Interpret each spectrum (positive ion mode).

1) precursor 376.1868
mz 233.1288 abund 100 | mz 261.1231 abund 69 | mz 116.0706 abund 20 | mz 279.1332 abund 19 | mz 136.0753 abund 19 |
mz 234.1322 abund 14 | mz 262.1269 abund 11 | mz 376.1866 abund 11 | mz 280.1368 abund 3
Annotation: Likely Pro-Tyr-Pro, O=C(NC(Cc1ccc(O)cc1)C(=O)N1CCCC1C(=O)O)C1CCCN1 or a close isomer (C19H25N3O5, [M+H]+). Eluted at 1.1 min.
Candidates for C19H25N3O5 [M+H]+, with the chance of each: Pro-Tyr-Pro, O=C(NC(Cc1ccc(O)cc1)C(=O)N1CCCC1C(=O)O)C1CCCN1 74% | other 26%
Peaks: 376.1866 = C19H26N3O5+ (precursor) | 279.1332 = C14H19N2O4+ (loss of C5H7NO) | 261.1231 = C14H17N2O3+ | 233.1288 = C13H17N2O2+ | 136.0753 = C8H10NO+ | 116.0706 = C5H10NO2+

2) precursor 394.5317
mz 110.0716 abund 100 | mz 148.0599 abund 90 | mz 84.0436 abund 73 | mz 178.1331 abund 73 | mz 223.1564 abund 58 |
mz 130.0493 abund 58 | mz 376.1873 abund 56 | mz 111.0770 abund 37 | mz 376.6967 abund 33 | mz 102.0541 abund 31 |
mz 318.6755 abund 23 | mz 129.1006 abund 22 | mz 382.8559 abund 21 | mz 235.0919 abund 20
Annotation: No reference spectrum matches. Formula: undetermined. By mass alone: 130.0493 C5H8NO3+, 102.0541 C4H8NO2+. Eluted at 1.1 min.

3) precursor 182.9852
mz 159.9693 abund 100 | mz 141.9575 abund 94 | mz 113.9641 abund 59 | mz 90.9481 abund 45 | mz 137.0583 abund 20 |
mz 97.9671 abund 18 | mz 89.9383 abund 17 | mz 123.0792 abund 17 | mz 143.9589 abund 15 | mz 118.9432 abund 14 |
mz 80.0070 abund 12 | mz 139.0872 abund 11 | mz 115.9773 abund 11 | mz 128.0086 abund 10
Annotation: Likely inorganic or metal-containing ion. This scan alone may not settle the call. Eluted at 1.1 min.

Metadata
Study organism: Homo sapiens
MS platform: maXis
Preparation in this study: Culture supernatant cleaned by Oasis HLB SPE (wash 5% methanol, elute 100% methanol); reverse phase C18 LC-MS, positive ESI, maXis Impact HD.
Strain: Fusobacterium nucleatum CTI-03
Medium: tryptic soy broth
Setting: anaerobic
Extract: SPE, 100% methanol elution
Method: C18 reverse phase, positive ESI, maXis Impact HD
Material: culture supernatant
Study: HMP cultures full set
MassIVE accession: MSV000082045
